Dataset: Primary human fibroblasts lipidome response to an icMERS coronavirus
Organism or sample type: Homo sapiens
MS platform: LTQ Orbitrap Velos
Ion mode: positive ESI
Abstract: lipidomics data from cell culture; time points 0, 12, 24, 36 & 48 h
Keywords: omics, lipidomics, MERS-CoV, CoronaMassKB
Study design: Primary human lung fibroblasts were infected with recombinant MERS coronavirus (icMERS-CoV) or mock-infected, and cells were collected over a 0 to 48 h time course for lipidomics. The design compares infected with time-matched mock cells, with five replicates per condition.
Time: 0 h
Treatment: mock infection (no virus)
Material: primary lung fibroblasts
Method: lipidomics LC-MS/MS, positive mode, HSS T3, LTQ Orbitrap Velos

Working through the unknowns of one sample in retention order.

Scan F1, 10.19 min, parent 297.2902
297.290, 1000 C18H37N2O+ (precursor)
140.143, 244 C9H18N+
99.091, 238 C5H11N2+
279.232, 86
155.154, 58 C9H19N2+
123.117, 54 C9H15+
175.075, 26
224.201, 20 C14H26NO+ loss of C4H11N
109.101, 18 C8H13+
261.221, 15
233.226, 15 C17H29+ loss of CH8N2O
98.096, 14 C6H12N+
183.149, 12 C10H19N2O+
158.154, 11 C9H20NO+
149.132, 11 C11H17+
Identity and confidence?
Ion C18H37N2O+, likely [M+H]+ of C18H36N2O; structure open.
Candidates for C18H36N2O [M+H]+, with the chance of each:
  N-(2,2,6,6-tetramethylpiperidin-4-yl)nonanamide, CCCCCCCCC(=O)NC1CC(C)(C)NC(C)(C)C1 0.16
  CC1(C)CC(OC2CC(C)(C)NC(C)(C)C2)CC(C)(C)N1 0.14
  CC1(C)CCCC(C)(C)N1N1C(C)(C)CC(O)CC1(C)C 0.10
  something else 0.60

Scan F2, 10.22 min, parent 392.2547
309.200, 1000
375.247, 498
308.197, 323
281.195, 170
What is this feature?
The ion is C21H34N3O4+. A better scan would help confirm this. Some main peaks are unassigned, so the spectrum may be mixed.

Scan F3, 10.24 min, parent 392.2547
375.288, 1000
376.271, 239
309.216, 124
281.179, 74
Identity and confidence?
The ion is C21H34N3O4+. A better scan would help confirm this. Some main peaks are unassigned, so the spectrum may be mixed.
